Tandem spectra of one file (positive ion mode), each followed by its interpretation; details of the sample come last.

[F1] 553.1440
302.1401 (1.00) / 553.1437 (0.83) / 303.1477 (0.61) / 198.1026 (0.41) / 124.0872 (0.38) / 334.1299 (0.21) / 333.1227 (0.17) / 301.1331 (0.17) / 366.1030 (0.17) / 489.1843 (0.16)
Fragments with one fitting formula: 124.0872 C6H10N3+. Formula candidates: C21H26N6O10P+, score 0.19. Eluted at 6.7 min.

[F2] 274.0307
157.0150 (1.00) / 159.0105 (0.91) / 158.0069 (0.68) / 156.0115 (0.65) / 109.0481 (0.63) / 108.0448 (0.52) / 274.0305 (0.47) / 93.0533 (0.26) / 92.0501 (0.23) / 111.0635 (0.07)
Fragments with one fitting formula: 108.0448 C6H6NO+. Eluted at 7.1 min.

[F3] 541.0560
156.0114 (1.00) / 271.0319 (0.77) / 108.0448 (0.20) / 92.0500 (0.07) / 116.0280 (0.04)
The ion at 271.0319 would be the monomer if this is a proton-bound dimer. Fragments with one fitting formula: 108.0448 C6H6NO+, 92.0500 C6H6N+. Eluted at 7.1 min.

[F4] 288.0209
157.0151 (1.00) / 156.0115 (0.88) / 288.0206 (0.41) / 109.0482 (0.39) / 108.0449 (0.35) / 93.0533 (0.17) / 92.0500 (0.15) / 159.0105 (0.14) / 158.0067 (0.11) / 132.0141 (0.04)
[M+H]+ of C10H10ClN3O3S; best candidate, uncertain: Cc1onc(NS(=O)(=O)c2ccc(N)cc2)c1Cl. Estimated probability 0.65. Eluted at 8.0 min.
Peak assignments: 288.0206 = precursor | 159.0105 = C6H7O3S+ (loss of C4H4ClN3) | 156.0115 = C6H6NO2S+ (loss of C4H5ClN2O) | 108.0449 = C6H6NO+ (loss of C4H5ClN2O2S) | 92.0500 = C6H6N+ (loss of C4H5ClN2O3S)
Chance of each structure for C10H10ClN3O3S [M+H]+: Cc1onc(NS(=O)(=O)c2ccc(N)cc2)c1Cl, p=0.65 | none of these, p=0.35

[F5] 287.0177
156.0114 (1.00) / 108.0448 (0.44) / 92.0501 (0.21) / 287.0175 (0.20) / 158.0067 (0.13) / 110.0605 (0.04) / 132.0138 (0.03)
Fragments with one fitting formula: 108.0448 C6H6NO+. Eluted at 8.1 min.

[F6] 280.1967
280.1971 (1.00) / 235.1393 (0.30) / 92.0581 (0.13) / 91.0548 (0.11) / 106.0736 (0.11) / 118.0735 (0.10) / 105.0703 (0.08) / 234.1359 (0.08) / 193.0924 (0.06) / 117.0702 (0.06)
Tentative composition C20H24N+. What was isolated is the M+2 isotope of that ion. Eluted at 9.1 min.

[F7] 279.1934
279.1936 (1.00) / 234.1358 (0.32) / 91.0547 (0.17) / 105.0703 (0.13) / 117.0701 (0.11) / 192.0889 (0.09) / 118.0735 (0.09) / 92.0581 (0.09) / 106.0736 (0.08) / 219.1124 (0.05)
The ion is C20H24N+. What was isolated is the M+1 isotope of that ion. Eluted at 9.2 min.

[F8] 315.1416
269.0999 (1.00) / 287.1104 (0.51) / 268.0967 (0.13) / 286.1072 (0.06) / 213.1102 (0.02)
Precursor loses C2H4 to 287.1104, C2H6O to 269.0999. Formula candidates: C13H24NaO7+, score 0.25. Eluted at 12.4 min.

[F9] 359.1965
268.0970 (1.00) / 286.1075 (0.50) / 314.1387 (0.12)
Tentative composition C20H27N2O4+. Much of the strong signal is not assigned to this ion. Eluted at 12.5 min.

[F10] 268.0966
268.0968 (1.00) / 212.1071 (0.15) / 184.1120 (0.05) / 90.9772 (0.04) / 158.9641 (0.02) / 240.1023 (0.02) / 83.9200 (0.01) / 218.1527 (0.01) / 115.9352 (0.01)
The ion is C16H14NO3+. Likely class: Coumarins and derivatives. Estimated probability 0.97. Eluted at 12.7 min.
Peak assignments: 268.0968 = precursor | 240.1023 = C15H14NO2+ (loss of CO) | 212.1071 = C14H14NO+ (loss of C2O2) | 184.1120 = C13H14N+ (loss of C3O3)
Chance of each structure for C16H15NO4 [M+H-H2O]+: Coumarin 343, O=C(O)c1cc2cc3c4c(c2oc1=O)CCCN4CCC3, p=0.30 | none of these, p=0.70

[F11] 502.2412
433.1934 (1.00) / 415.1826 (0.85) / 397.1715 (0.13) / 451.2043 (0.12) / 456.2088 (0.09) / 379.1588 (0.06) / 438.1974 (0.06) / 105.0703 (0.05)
Formula candidates: C20H41NO11P+, score 0.42. Eluted at 15.2 min.

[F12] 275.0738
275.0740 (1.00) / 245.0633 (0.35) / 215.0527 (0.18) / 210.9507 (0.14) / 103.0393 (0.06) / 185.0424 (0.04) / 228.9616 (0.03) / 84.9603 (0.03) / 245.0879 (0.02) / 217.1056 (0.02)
Tentative composition C9H16NaO8+. Estimated probability 0.60. Eluted at 15.2 min.
Peak assignments: 275.0740 = precursor | 245.0633 = C8H14NaO7+ (loss of CH2O) | 215.0527 = C7H12NaO6+ (loss of C2H4O2) | 185.0424 = C6H10NaO5+ (loss of C3H6O3) | 103.0393 = C4H7O3+ (loss of C5H9NaO5)
Chance of each structure for C9H16O8 [M+Na]+: acetyloxymethoxymethoxymethoxymethoxymethyl acetate, CC(=O)OCOCOCOCOCOC(C)=O, p=0.35 | CC(=O)OCOCOC(CO)CC(=O)OCO, p=0.04 | none of these, p=0.61

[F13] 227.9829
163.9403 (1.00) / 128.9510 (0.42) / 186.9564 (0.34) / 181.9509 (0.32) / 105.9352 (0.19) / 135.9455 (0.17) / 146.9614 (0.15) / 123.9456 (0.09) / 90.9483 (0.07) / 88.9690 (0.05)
Reads as inorganic or metal-containing ion. Estimated probability 0.80. Eluted at 16.5 min.

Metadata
MS platform: Q Exactive
Run type: pooled QC
Project: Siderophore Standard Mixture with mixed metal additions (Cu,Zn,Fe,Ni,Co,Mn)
